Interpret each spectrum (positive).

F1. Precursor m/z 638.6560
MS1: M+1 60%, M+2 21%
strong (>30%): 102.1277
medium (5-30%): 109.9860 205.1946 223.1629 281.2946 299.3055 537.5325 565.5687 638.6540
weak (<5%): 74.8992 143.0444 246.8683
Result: Formula candidates: C40H84N3O2+ (50% of fragment height). Elutes at 1083 s. CE 21.

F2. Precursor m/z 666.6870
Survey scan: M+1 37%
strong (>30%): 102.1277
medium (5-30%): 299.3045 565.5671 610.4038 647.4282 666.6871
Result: Formula candidates: C42H88N3O2+ (64% of fragment height). Elutes at 1085 s. CE 21.

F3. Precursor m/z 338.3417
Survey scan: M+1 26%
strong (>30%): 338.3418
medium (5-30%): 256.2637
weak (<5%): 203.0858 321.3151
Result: C22H44NO+; most likely C22H43NO as [M+H]+. No structure assigned. (p = 0.96). Elutes at 1085 s. CE 21.
Peaks: m/z 256.2637 C16H34NO+ loss of C6H10 | m/z 321.3151 C22H41O+ loss of NH3 | m/z 338.3418 precursor

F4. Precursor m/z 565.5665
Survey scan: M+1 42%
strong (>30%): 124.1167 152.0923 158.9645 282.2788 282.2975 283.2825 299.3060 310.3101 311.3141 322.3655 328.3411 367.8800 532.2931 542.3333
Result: Ion formula probably C36H73N2O2+. Some main peaks are unassigned, so the spectrum may be mixed. Elutes at 1082 s. CE 21.

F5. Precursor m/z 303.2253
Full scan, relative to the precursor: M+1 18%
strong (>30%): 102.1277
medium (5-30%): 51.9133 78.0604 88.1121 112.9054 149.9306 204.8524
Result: Not annotated. Elutes at 1085 s. CE 21.

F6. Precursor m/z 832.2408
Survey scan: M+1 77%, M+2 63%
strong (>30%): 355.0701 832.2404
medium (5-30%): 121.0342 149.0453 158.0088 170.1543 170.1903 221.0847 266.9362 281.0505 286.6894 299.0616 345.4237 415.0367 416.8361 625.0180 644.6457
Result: No annotation. Elutes at 1084 s. CE 21.

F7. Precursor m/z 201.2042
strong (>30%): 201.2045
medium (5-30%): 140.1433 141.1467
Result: The ion is C12H26NO+. What was isolated is the M+1 isotope of that ion. Elutes at 1084 s. CE 21.

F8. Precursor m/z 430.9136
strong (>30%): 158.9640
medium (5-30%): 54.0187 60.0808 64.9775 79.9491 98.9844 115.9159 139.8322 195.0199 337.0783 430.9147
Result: Likely inorganic or metal-containing ion. (p = 0.80) The spectrum may be mixed. Elutes at 1083 s. CE 21.

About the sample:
Organism: Homo sapiens; human cytomegalovirus
Mass spectrometer: Thermo Orbitrap Exploris 240
Sample metadata: treatment: HCMV infection with vehicle (water); time: 72 hours post infection; method: positive mode, reversed phase C18; material: cultured primary fibroblast cells; strain: primary human foreskin fibroblasts (HFF); sample source: Primary human fibroblast cells (HFF)
Data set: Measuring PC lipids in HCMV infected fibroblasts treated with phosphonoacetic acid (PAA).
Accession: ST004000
